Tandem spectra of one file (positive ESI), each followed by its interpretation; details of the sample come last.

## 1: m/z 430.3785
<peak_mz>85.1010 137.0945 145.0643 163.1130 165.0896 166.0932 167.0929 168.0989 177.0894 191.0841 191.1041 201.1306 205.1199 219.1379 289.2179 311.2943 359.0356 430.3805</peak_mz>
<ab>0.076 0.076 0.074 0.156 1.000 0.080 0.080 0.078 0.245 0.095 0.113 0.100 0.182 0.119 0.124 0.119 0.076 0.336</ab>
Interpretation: By mass alone: 85.1010 C6H13+. Ranked ion formulas (unconfirmed): C27H48N3O+ (score 0.17, explains 60%). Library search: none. RT 8.3 min.

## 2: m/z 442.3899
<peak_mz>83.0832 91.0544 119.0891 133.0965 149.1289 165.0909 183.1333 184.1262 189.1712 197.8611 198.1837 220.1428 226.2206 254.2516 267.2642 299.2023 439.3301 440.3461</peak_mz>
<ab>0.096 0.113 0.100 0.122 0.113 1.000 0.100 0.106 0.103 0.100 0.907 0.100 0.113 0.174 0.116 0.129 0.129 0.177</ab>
<ann>"" "C7H7+" "" "" "" "C10H13O2+" "" "" "" "" "C12H24NO+" "" "" "" "" "" "" ""</ann>
Interpretation: Best ion formula, uncertain: C26H52NO4+. RT 8.3 min.

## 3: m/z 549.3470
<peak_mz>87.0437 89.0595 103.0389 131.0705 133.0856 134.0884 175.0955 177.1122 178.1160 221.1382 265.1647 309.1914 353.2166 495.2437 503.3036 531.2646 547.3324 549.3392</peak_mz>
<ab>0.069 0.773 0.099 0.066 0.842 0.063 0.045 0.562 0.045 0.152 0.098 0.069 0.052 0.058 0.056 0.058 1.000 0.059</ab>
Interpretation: By mass alone: 131.0705 C6H11O3+, 103.0389 C4H7O3+, 89.0595 C4H9O2+, 87.0437 C4H7O2+. Possible markers: 89.0595 (polyethylene glycol unit). No confident formula. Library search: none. RT 2.9 min.

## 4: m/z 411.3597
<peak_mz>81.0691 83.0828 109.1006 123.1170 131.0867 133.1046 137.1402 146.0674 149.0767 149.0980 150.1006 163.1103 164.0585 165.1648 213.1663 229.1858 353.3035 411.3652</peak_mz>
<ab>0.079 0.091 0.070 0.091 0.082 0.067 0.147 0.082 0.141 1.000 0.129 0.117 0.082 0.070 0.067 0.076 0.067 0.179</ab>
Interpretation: Best ion formula, uncertain: C29H47O+. A better scan would help confirm this. Much of the strong signal is not assigned to this ion. RT 7.5 min.

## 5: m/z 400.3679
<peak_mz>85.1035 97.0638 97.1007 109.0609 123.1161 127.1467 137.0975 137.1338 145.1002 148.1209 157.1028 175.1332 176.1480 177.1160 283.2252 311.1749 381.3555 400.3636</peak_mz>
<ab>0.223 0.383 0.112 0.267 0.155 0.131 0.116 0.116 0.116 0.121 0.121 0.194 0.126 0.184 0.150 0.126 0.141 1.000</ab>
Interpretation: By mass alone: 145.1002 C11H13+, 123.1161 C9H15+, 97.1007 C7H13+. No confident formula. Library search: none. RT 9.6 min.

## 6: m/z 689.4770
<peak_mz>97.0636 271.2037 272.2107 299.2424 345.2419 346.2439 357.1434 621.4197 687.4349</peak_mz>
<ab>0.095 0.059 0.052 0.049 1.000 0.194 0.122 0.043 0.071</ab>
<ann>"" "C19H27O+" "" "" "C22H33O3+" "" "" "" ""</ann>
Interpretation: Best ion formula, uncertain: C44H65O6+. Another ion of the same compound would help confirm this. RT 5.3 min.

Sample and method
Sample origin: Homo sapiens
MS platform: maXis impact HD
Extract: 90% ethanol-water
Material: stool (fecal swab)
Method: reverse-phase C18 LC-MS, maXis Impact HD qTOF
Dataset: American Gut Phase 1 - Metabolomics
Tags: human, stool, fecal, metabolome
